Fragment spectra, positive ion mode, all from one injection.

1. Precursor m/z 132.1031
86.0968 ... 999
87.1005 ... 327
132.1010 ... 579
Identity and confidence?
[M+H]+ of C6H13NO2; a weak lead is Leucine, CC(C)CC(N)C(=O)O or something close to it. Class: Carboxylic acids and derivatives. This scan alone may not settle the call. RT = 551 s.
Chance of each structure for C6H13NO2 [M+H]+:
  Leucine, CC(C)CC(N)C(=O)O, p=64%
  Isoleucine, CCC(C)C(N)C(=O)O, p=4%
  none of these, p=32%

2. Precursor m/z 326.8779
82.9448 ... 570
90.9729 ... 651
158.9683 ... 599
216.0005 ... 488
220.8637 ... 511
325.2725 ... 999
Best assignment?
Probably not a sample metabolite as such: salt cluster ion, C2H6O6Cl2Na4K+. This scan alone may not settle the call. RT = 579 s

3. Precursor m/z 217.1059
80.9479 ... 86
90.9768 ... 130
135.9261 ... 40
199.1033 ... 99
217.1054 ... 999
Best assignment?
Reads as inorganic or metal-containing ion. This scan alone may not settle the call. RT = 581 s

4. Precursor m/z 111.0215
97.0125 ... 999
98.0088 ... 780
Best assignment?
Best ion formula, uncertain: C2H8O3P+. This scan alone may not settle the call. RT = 566 s

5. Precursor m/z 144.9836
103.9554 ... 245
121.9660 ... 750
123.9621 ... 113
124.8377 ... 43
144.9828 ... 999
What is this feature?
Reads as inorganic or metal-containing ion. RT = 555 s

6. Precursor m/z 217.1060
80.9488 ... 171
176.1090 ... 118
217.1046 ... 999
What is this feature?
Reads as inorganic or metal-containing ion. This scan alone may not settle the call. RT = 572 s

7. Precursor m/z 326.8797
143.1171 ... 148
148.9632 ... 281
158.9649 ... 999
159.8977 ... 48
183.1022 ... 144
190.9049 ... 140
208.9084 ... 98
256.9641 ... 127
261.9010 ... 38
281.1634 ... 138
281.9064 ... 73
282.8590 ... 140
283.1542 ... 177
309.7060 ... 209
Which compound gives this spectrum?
Reads as inorganic or metal-containing ion. This scan alone may not settle the call. RT = 585 s

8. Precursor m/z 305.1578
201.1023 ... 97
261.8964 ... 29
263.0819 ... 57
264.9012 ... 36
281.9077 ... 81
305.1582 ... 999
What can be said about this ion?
The ion is C12H26NaO7+. Another ion of the same compound would help confirm this. RT = 554 s

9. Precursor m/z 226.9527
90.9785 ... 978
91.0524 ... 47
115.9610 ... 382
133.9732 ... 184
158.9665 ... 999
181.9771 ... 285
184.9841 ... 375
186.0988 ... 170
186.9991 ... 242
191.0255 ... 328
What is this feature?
Probably not a sample metabolite as such: salt cluster ion, C3HO4F3Na3+. This scan alone may not settle the call. RT = 565 s

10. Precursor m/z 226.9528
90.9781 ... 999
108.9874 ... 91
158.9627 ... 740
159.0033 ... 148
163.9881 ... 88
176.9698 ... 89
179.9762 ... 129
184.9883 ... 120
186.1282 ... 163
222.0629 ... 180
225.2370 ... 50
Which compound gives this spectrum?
Reads as inorganic or metal-containing ion. RT = 588 s

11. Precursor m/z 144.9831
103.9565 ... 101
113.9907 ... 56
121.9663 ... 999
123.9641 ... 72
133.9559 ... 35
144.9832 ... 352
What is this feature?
Best ion formula, uncertain: C5H2N2NaS+. This scan alone may not settle the call. Some main peaks are unassigned, so the spectrum may be mixed. RT = 558 s

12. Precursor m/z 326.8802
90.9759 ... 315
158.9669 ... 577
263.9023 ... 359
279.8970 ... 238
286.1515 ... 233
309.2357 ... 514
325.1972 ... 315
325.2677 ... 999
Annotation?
Probably not a sample metabolite as such: salt cluster ion, C2H6O6Cl2Na4K+. This scan alone may not settle the call. RT = 581 s

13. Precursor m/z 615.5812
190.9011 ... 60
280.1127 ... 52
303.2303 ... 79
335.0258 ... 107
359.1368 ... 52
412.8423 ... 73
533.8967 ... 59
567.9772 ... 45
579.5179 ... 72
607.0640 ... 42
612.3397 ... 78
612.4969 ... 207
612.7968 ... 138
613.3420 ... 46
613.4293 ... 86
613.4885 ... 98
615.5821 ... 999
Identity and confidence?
Best ion formula, uncertain: C38H76N2NaO2+. Another ion of the same compound would help confirm this. RT = 569 s

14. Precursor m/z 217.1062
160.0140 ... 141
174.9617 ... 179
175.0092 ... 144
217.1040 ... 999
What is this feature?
Reads as inorganic or metal-containing ion. This scan alone may not settle the call. RT = 579 s

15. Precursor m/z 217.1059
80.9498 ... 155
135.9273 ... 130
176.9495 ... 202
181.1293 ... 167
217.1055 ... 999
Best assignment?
Reads as inorganic or metal-containing ion. This scan alone may not settle the call. RT = 568 s

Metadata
Organism or sample type: Homo sapiens
Mass spectrometer: maXis
Preparation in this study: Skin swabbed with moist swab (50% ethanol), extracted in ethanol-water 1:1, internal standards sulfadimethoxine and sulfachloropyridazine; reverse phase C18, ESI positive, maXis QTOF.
Method: C18 reverse phase, ESI positive, maXis
Clinical group: healthy
Material: facial skin swab
Extract: ethanol-water 1:1
Dataset: Shiseido skin samples
Tags: skin, beauty products
